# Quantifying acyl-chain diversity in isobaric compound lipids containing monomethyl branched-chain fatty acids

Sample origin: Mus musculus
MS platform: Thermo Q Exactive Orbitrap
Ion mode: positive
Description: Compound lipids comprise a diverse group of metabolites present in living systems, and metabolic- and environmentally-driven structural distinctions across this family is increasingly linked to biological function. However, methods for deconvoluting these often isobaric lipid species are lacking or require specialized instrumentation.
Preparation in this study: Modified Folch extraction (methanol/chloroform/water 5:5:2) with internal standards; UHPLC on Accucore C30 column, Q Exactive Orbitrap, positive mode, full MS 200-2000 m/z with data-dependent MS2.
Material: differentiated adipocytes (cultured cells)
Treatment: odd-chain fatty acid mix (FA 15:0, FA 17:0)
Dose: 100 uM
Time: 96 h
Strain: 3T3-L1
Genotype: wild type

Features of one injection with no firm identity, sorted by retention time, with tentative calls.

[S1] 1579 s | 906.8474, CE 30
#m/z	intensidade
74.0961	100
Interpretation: Best ion formula, uncertain: C57H112NO6+. (p = 0.83)

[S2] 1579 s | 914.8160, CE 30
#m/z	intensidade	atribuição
591.5347	100	C38H71O4+
95.0853	76	C7H11+
81.0699	68	C6H9+
93.0697	56	C7H9+
71.0855	52	C5H11+
109.1010	49	C8H13+
121.1004	47	C9H13+
83.0853	41	C6H11+
67.0541	35	C5H7+
97.1007	35	C7H13+
Interpretation: Best ion formula, uncertain: C58H108NO6+.

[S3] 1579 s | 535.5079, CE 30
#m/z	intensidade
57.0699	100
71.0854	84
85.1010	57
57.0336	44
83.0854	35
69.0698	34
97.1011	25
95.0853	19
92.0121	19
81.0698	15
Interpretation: Formula candidates: C35H67O3+ (score 0.88, explains 85%). Under C35H67O3+: main product ions: 97.1011 C7H13+, 95.0853 C7H11+, 85.1010 C6H13+, 83.0854 C6H11+, 81.0698 C6H9+, 71.0854 C5H11+, 69.0698 C5H9+, 57.0699 C4H9+, 57.0336 C3H5O+. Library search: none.

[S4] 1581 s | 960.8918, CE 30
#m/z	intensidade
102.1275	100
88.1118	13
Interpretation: Best ion formula, uncertain: C61H118NO6+. (p = 0.59)

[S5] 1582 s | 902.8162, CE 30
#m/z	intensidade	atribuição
603.5309	100
95.0854	77	C7H11+
81.0696	66	C6H9+
601.5157	45	C39H69O4+
605.5465	44
109.1011	40	C8H13+
67.0542	39	C5H7+
83.0853	39	C6H11+
69.0698	34	C5H9+
121.1007	32	C9H13+
Interpretation: Ion formula C57H108NO6+; adduct and structure open. Class: Glycerolipids. (p = 1.00)

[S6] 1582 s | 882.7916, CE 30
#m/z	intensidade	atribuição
74.0963	100
71.0855	34	C5H11+
85.1010	27	C6H13+
75.0997	14
537.5248	12
95.0853	6	C7H11+
109.1010	4	C8H13+
81.0698	4	C6H9+
Interpretation: Best ion formula, uncertain: C57H104NO5+. Class: Glycerolipids. This scan alone may not settle the call. (p = 0.90)

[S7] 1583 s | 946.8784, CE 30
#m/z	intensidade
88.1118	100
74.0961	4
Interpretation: Best ion formula, uncertain: C60H116NO6+. This scan alone may not settle the call. (p = 0.80)

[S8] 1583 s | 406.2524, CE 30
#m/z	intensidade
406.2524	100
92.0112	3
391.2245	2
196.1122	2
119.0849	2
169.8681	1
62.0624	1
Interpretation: Ion formula C30H32N+; adduct and structure open. This scan alone may not settle the call.

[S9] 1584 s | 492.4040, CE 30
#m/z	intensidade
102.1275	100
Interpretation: Best ion formula, uncertain: C30H54NO4+. (p = 0.81)

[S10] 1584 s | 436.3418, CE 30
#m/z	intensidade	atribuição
149.0229	100	C8H5O3+
71.0855	12	C5H11+
167.0346	11
57.0699	10	C4H9+
Interpretation: Likely formula C26H42O4 ([M+NH4]+, ion C26H46NO4+). Class: Benzene and substituted derivatives. (p = 0.92).
Chance of each structure for C26H42O4 [M+NH4]+: Dinonyl phthalate, CCCCCCCCCOC(=O)c1ccccc1C(=O)OCCCCCCCCC 0.11; Octyl decyl phthalate, CCCCCCCCCCOC(=O)c1ccccc1C(=O)OCCCCCCCC 0.05; 1-O-heptyl 2-O-undecyl benzene-1,2-dicarboxylate, CCCCCCCCCCCOC(=O)c1ccccc1C(=O)OCCCCCCC 0.04; bis(2-ethylheptyl) benzene-1,2-dicarboxylate, CCCCCC(CC)COC(=O)c1ccccc1C(=O)OCC(CC)CCCCC 0.03; not listed 0.77

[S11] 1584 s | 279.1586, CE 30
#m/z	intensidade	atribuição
149.0231	100	C8H5O3+
71.0854	6	C5H11+
57.0699	5	C4H9+
Interpretation: Tentatively MEHP, CCCCC(CC)COC(=O)c1ccccc1C(=O)O (C16H22O4, [M+H]+). Class: Benzene and substituted derivatives. (p = 0.66).
Chance of each structure for C16H22O4 [M+H]+: MEHP, CCCCC(CC)COC(=O)c1ccccc1C(=O)O 0.66; Octyl hydrogen phthalate, CCCCCCCCOC(=O)c1ccccc1C(=O)O 0.04; not listed 0.30

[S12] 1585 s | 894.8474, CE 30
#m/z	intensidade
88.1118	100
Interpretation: Best ion formula, uncertain: C56H112NO6+. Class: Glycerolipids. (p = 0.87)

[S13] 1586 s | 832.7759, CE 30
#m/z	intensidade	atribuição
575.5024	100	C37H67O4+
549.4863	44	C35H65O4+
81.0698	42	C6H9+
95.0853	40	C7H11+
69.0698	38	C5H9+
83.0853	38	C6H11+
121.1006	33	C9H13+
97.1010	30	C7H13+
67.0542	30	C5H7+
135.1160	30	C10H15+
Interpretation: Best ion formula, uncertain: C53H102NO5+.

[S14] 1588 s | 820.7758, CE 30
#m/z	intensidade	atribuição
71.0855	100	C5H11+
57.0699	77	C4H9+
85.1010	71	C6H13+
549.4811	70
95.0853	56	C7H11+
83.0853	52	C6H11+
81.0697	51	C6H9+
97.1010	44	C7H13+
69.0698	36	C5H9+
67.0542	35	C5H7+
Interpretation: Best ion formula, uncertain: C52H102NO5+.

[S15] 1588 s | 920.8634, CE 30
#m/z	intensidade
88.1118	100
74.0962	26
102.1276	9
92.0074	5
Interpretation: Best ion formula, uncertain: C58H114NO6+. (p = 0.84)

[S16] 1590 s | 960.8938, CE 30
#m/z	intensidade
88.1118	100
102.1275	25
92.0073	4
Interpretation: Best ion formula, uncertain: C61H118NO6+. (p = 0.78)

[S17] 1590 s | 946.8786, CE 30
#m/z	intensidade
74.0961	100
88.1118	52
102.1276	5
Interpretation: Best ion formula, uncertain: C60H116NO6+. (p = 0.73)

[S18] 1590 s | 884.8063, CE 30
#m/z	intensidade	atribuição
71.0855	100	C5H11+
85.1010	82	C6H13+
537.5237	28	C35H69O3+
95.0852	19	C7H11+
81.0696	17	C6H9+
67.0541	12	C5H7+
83.0852	11	C6H11+
99.1165	11	C7H15+
109.1010	11	C8H13+
92.0090	10
Interpretation: Best ion formula, uncertain: C57H106NO5+.

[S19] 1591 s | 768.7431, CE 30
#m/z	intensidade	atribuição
57.0699	100	C4H9+
71.0854	97	C5H11+
85.1010	71	C6H13+
57.0336	42	C3H5O+
523.5020	17
92.0113	15
495.4740	15
509.4875	14
95.0853	13	C7H11+
81.0699	8	C6H9+
Interpretation: Best ion formula, uncertain: C48H98NO5+.

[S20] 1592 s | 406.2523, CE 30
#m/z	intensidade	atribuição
406.2522	100	precursor
196.1121	3	C14H14N+
119.0859	2	C9H11+ (*C(C)(C)c1ccccc1)
91.0544	1	C7H7+
249.0721	1
248.9646	1
340.8976	1
61.9762	1
100.0608	1
Interpretation: [M+H]+ of C30H31N, probably diAMS, CC(C)(c1ccccc1)c1ccc(Nc2ccc(C(C)(C)c3ccccc3)cc2)cc1. (p = 0.80).
Chance of each structure for C30H31N [M+H]+: diAMS, CC(C)(c1ccccc1)c1ccc(Nc2ccc(C(C)(C)c3ccccc3)cc2)cc1 0.80; CC(C)(c1ccccc1)c1ccc(Nc2cccc(C(C)(C)c3ccccc3)c2)cc1 0.09; CC(C)(c1ccccc1)c1cccc(Nc2cccc(C(C)(C)c3ccccc3)c2)c1 0.03; not listed 0.08

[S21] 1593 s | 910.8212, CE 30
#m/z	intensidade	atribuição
71.0855	100	C5H11+
85.1010	66	C6H13+
563.5355	41
88.1119	21	C5H14N+
83.0853	14	C6H11+
92.0078	14
97.1010	14	C7H13+
69.0696	12	C5H9+
81.0698	12	C6H9+
67.0542	12	C5H7+
Interpretation: Best ion formula, uncertain: C59H108NO5+. This ion alone may not settle the call. (p = 0.81)

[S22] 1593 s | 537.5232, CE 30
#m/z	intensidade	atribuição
57.0701	100	C4H9+
71.0853	92	C5H11+
85.1010	60	C6H13+
57.0335	36	C3H5O+
95.0857	13	C7H11+
81.0699	11	C6H9+
83.0858	10	C6H11+
282.2793	8
92.0091	8
69.0698	8	C5H9+
Interpretation: Best ion formula, uncertain: C35H69O3+. (p = 0.60)

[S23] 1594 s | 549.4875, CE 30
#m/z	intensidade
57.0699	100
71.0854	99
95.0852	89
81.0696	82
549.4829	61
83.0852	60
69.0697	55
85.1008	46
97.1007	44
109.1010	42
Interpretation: By mass alone: 109.1010 C8H13+, 97.1007 C7H13+, 95.0852 C7H11+, 85.1008 C6H13+, 83.0852 C6H11+, 81.0696 C6H9+, 71.0854 C5H11+, 69.0697 C5H9+, 57.0699 C4H9+. Formula: undetermined. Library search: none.

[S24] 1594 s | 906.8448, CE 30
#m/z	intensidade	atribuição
88.1117	100
102.1274	68
74.0961	67
92.0100	34
767.6238	14
437.8526	13
290.2951	13
556.2893	13
295.1832	12
81.0695	11	C6H9+
Interpretation: Best ion formula, uncertain: C57H112NO6+. (p = 0.83)

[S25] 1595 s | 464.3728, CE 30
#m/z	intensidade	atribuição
74.0961	100	C4H12N+
Interpretation: Best ion formula, uncertain: C28H50NO4+. (p = 0.78)

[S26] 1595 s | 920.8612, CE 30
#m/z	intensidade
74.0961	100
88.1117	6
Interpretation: Best ion formula, uncertain: C58H114NO6+. (p = 0.84)

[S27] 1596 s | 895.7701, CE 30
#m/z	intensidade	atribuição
895.7662	100	precursor
95.0851	33	C7H11+
591.5368	23
613.5114	22
71.0855	22	C5H11+
81.0698	20	C6H9+
92.0104	18
97.1010	18	C7H13+
83.0853	17	C6H11+
69.0696	16	C5H9+
Interpretation: Likely formula C56H104O6 ([M+Na]+, ion C56H104NaO6+). Class: Glycerolipids. (p = 0.88)

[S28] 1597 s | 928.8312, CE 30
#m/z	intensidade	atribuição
605.5457	100	C37H74NaO4+
95.0853	89	C7H11+
81.0696	71	C6H9+
109.1007	54	C8H13+
71.0854	53	C5H11+
121.1004	51	C9H13+
83.0852	46	C6H11+
341.3045	39	C21H41O3+
67.0542	38	C5H7+
97.1007	35	C7H13+
Interpretation: Best ion formula, uncertain: C57H111NNaO6+. This ion alone may not settle the call. (p = 0.76)

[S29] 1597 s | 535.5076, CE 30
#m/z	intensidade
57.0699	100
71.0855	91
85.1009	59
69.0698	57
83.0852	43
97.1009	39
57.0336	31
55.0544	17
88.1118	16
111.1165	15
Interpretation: By mass alone: 111.1165 C8H15+, 97.1009 C7H13+, 88.1118 C5H14N+, 85.1009 C6H13+, 83.0852 C6H11+, 71.0855 C5H11+, 69.0698 C5H9+, 57.0699 C4H9+, 57.0336 C3H5O+, 55.0544 C4H7+. Formula: undetermined. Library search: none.

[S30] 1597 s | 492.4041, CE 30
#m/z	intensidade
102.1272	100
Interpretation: Best ion formula, uncertain: C30H54NO4+. (p = 0.81)

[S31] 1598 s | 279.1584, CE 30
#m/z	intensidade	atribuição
149.0230	100	C8H5O3+
71.0853	5	C5H11+
57.0699	5	C4H9+
Interpretation: Tentatively MEHP, CCCCC(CC)COC(=O)c1ccccc1C(=O)O (C16H22O4, [M+H]+). Class: Benzene and substituted derivatives. (p = 0.66).
Chance of each structure for C16H22O4 [M+H]+: MEHP, CCCCC(CC)COC(=O)c1ccccc1C(=O)O 0.66; Octyl hydrogen phthalate, CCCCCCCCOC(=O)c1ccccc1C(=O)O 0.04; not listed 0.30

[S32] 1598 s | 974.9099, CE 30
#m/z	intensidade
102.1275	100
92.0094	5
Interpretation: Best ion formula, uncertain: C62H120NO6+. (p = 0.76)

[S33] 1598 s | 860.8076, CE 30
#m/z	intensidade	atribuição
97.1009	100	C7H13+
69.0698	92	C5H9+
83.0853	87	C6H11+
95.0854	44	C7H11+
561.5226	44	C37H69O3+
81.0695	44	C6H9+
111.1166	43	C8H15+
575.5054	40
71.0854	35	C5H11+
589.5420	35	C38H71NO3+•
Interpretation: Best ion formula, uncertain: C55H106NO5+. Class: Glycerolipids. (p = 0.88)

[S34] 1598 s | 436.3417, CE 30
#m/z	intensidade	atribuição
149.0229	100	C8H5O3+
167.0333	18	C8H7O4+
71.0854	13	C5H11+
57.0698	11	C4H9+
Interpretation: Likely formula C26H42O4 ([M+NH4]+, ion C26H46NO4+). Class: Benzene and substituted derivatives. (p = 0.92).
Chance of each structure for C26H42O4 [M+NH4]+: Dinonyl phthalate, CCCCCCCCCOC(=O)c1ccccc1C(=O)OCCCCCCCCC 0.11; Octyl decyl phthalate, CCCCCCCCCCOC(=O)c1ccccc1C(=O)OCCCCCCCC 0.05; 1-O-heptyl 2-O-undecyl benzene-1,2-dicarboxylate, CCCCCCCCCCCOC(=O)c1ccccc1C(=O)OCCCCCCC 0.04; bis(2-ethylheptyl) benzene-1,2-dicarboxylate, CCCCCC(CC)COC(=O)c1ccccc1C(=O)OCC(CC)CCCCC 0.03; not listed 0.77
